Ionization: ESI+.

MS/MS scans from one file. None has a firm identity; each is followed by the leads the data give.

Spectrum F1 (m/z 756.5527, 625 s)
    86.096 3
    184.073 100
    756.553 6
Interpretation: Ion C42H79NO8P+, likely [M+H]+ of C42H78NO8P; structure open.
Annotated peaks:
- 756.553: C42H79NO8P+ (precursor)
- 184.073: C5H15NO4P+

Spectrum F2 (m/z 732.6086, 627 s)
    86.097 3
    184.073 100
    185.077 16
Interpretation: Composition C41H84N2O6P+; not identified further. What was isolated is the M+1 isotope of that ion.

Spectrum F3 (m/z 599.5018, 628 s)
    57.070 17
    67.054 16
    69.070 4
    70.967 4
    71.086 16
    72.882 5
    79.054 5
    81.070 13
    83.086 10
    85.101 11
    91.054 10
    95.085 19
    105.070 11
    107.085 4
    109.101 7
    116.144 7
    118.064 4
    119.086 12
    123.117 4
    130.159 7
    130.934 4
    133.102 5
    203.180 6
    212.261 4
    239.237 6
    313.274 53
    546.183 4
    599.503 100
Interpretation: Small ions: 130.159 C8H20N+, 123.117 C9H15+, 119.086 C9H11+, 116.144 C7H18N+, 109.101 C8H13+, 107.085 C8H11+, 105.070 C8H9+, 95.085 C7H11+, 91.054 C7H7+, 85.101 C6H13+, 83.086 C6H11+, 81.070 C6H9+, 79.054 C6H7+, 71.086 C5H11+, 69.070 C5H9+, 67.054 C5H7+, 57.070 C4H9+. Possible markers: 91.054 (benzyl or tropylium). No confident formula. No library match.

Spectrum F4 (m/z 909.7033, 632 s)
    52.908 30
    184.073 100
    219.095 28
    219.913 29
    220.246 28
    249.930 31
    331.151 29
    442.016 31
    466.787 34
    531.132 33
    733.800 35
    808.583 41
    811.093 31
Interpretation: Likely the lipid PC 44:5 (C52H94NO8P, [M+NH4]+). Much of the strong signal is not assigned to this ion.

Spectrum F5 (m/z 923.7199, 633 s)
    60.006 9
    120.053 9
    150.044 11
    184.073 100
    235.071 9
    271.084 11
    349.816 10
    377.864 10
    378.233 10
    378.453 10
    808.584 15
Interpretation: Ion C53H100N2O8P+, likely [M+NH4]+ of C53H96NO8P; structure open.
Annotated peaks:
- 808.584: C46H83NO8P+
- 271.084: C11H16N2O4P+
- 235.071: C11H11N2O4+
- 184.073: C5H15NO4P+

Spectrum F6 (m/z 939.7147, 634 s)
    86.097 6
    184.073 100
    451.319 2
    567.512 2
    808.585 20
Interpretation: Tentative composition C53H100N2O9P+.
Annotated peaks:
- 808.585: C46H83NO8P+
- 184.073: C5H15NO4P+
- 86.097: C5H12N+

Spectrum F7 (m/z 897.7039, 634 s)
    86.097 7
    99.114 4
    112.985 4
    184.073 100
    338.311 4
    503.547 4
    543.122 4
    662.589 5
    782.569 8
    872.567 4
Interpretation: Tentative composition C51H98N2O8P+.
Annotated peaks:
- 782.569: C44H81NO8P+
- 184.073: C5H15NO4P+
- 86.097: C5H12N+

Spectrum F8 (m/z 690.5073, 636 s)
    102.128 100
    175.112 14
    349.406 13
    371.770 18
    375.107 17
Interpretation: Small ions: 102.128 C6H16N+. Ranked ion formulas (unconfirmed): C37H73NO8P+ (70% of fragment height). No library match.

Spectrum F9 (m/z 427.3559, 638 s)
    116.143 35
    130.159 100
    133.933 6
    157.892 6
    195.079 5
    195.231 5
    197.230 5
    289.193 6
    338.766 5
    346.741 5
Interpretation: Small ions: 130.159 C8H20N+, 116.143 C7H18N+. No confident formula. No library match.

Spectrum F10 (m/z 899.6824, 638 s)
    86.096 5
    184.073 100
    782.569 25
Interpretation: Likely the lipid PC 42:4;O (C50H92NO9P, [M+NH4]+).
Annotated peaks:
- 782.569: C44H81NO8P+
- 184.073: C5H15NO4P+
- 86.096: C5H12N+

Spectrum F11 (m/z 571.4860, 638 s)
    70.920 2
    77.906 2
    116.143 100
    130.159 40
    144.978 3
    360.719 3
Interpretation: Small ions: 130.159 C8H20N+, 116.143 C7H18N+. Ranked ion formulas (unconfirmed): C33H67N2O3S+ (72% of fragment height). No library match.

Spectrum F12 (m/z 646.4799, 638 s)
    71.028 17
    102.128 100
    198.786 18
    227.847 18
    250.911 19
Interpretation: Small ions: 102.128 C6H16N+. Ranked ion formulas (unconfirmed): C35H69NO7P+ (37% of fragment height). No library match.

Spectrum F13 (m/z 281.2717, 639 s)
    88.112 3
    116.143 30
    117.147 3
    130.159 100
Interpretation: Small ions: 130.159 C8H20N+, 116.143 C7H18N+. No confident formula. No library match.

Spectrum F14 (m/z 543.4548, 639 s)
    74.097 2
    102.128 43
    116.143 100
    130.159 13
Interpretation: Ranked ion formulas (unconfirmed): C31H63N2O3S+ (87% of fragment height). Top candidate: [M+H]+ of C31H62N2O3S. Under C31H63N2O3S+: fragment formulas: 130.159 C8H20N+, 116.143 C7H18N+, 102.128 C6H16N+. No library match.

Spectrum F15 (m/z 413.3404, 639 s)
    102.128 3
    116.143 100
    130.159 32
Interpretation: Small ions: 130.159 C8H20N+, 116.143 C7H18N+. No confident formula. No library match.
